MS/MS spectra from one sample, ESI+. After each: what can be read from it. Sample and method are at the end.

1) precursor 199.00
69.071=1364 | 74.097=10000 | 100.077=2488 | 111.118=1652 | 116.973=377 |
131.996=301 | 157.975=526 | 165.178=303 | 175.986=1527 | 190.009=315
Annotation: Reads as metal adduct ion. RT 32.8 min.

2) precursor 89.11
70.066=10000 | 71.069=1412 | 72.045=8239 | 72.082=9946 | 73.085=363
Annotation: Fragments with one fitting formula: 72.082 C4H10N+. Formula: undetermined. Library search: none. RT 32.3 min.

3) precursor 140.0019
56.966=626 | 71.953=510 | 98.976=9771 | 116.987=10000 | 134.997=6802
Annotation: Reads as inorganic or metal-containing ion. RT 32.5 min.

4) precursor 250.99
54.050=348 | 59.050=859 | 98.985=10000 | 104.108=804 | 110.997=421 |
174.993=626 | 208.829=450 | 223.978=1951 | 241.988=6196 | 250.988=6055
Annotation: Reads as inorganic or metal-containing ion. RT 32.6 min.

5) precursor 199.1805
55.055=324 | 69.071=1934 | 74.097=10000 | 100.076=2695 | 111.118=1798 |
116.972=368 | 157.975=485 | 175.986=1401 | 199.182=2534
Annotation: Fragments with one fitting formula: 111.118 C8H15+, 74.097 C4H12N+, 69.071 C5H9+. Formula: undetermined. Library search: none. RT 32.5 min.

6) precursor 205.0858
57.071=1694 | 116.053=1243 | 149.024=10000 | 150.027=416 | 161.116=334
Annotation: Fragments with one fitting formula: 57.071 C4H9+. Formula: undetermined. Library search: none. RT 32.1 min.

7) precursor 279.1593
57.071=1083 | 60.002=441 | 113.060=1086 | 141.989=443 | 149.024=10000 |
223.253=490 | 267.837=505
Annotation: Fragments with one fitting formula: 57.071 C4H9+. Formula: undetermined. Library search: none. RT 32.6 min.

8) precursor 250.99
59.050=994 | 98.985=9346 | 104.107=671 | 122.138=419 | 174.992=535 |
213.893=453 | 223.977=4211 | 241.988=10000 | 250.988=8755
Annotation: Reads as inorganic or metal-containing ion. RT 31.7 min.

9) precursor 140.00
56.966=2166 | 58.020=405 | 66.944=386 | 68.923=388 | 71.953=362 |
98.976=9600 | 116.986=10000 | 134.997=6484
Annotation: Reads as inorganic or metal-containing ion. RT 31.8 min.

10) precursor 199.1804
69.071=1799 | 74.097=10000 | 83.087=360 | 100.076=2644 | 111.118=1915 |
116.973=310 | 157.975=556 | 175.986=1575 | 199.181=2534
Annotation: Fragments with one fitting formula: 111.118 C8H15+, 100.076 C5H10NO+, 74.097 C4H12N+, 69.071 C5H9+. Formula: undetermined. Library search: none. RT 31.8 min.

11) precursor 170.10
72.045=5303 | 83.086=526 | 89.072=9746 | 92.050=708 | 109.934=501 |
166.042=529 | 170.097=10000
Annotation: Fragments with one fitting formula: 83.086 C6H11+. Formula: undetermined. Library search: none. RT 33.2 min.

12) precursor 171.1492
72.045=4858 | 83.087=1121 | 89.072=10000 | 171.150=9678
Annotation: Fragments with one fitting formula: 89.072 C3H9N2O+, 83.087 C6H11+, 72.045 C3H6NO+. Formula: undetermined. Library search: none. RT 32.3 min.

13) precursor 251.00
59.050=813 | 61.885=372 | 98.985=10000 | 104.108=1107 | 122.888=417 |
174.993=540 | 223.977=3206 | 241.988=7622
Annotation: Reads as inorganic or metal-containing ion. RT 31.7 min.

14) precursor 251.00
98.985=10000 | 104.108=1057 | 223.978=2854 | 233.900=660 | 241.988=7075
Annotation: Reads as inorganic or metal-containing ion. RT 32.3 min.

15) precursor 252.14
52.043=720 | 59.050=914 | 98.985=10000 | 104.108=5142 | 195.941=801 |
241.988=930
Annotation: Fragments with one fitting formula: 104.108 C5H14NO+, 59.050 C3H7O+. Formula: undetermined. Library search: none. RT 33.2 min.

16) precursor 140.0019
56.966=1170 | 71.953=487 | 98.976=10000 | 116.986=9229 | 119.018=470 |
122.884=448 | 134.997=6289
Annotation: Reads as inorganic or metal-containing ion. RT 33.0 min.

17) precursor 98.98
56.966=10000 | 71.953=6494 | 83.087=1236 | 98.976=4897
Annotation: Reads as inorganic or metal-containing ion. RT 32.8 min.

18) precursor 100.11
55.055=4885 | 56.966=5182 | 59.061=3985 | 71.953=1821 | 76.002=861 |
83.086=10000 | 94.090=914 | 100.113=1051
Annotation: Formula: undetermined. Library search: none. RT 32.5 min.

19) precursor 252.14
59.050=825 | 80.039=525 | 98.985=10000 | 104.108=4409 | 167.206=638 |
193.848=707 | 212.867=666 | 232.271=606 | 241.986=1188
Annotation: Fragments with one fitting formula: 104.108 C5H14NO+, 59.050 C3H7O+. Formula: undetermined. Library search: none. RT 31.6 min.

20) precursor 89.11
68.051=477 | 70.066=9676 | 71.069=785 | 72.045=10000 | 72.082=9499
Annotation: Fragments with one fitting formula: 72.082 C4H10N+. Formula: undetermined. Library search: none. RT 33.2 min.

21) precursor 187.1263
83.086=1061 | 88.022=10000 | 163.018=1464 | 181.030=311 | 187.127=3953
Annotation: Fragments with one fitting formula: 83.086 C6H11+. Formula: undetermined. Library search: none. RT 31.8 min.

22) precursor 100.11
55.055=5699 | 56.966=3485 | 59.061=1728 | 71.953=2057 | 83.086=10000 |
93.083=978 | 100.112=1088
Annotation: Formula: undetermined. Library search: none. RT 33.0 min.

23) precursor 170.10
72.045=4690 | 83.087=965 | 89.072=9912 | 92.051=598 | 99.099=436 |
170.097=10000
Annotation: Fragments with one fitting formula: 83.087 C6H11+. Formula: undetermined. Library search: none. RT 32.9 min.

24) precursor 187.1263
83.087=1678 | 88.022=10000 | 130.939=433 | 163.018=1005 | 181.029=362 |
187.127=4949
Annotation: Fragments with one fitting formula: 83.087 C6H11+. Formula: undetermined. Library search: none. RT 32.9 min.

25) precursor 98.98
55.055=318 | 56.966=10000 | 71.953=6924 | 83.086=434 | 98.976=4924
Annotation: Reads as inorganic or metal-containing ion. RT 31.8 min.

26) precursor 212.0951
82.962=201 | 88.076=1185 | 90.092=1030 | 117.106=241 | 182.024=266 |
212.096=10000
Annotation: Fragments with one fitting formula: 90.092 C4H12NO+, 88.076 C4H10NO+. Formula: undetermined. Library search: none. RT 31.8 min.

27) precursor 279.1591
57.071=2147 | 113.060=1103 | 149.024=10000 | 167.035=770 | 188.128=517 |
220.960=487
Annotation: Fragments with one fitting formula: 57.071 C4H9+. Formula: undetermined. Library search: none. RT 32.1 min.

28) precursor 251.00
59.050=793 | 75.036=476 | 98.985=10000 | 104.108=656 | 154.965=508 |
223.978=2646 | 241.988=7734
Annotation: Reads as inorganic or metal-containing ion. RT 33.2 min.

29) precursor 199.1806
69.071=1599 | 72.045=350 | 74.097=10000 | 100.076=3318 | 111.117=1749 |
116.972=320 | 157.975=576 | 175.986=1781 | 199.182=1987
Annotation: Fragments with one fitting formula: 111.117 C8H15+, 100.076 C5H10NO+, 74.097 C4H12N+, 69.071 C5H9+. Formula: undetermined. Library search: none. RT 33.2 min.

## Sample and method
Species: Rhodospirillales_bacterium
MS platform: Q Exactive
Preparation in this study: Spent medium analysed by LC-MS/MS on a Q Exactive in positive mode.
Sample: material: spent medium; treatment: bacterial isolate incubation in plant exudates; method: Q Exactive, positive mode, LC-MS/MS; strain: URHD0017
Dataset: Avena isolates exudates uptake
Accession: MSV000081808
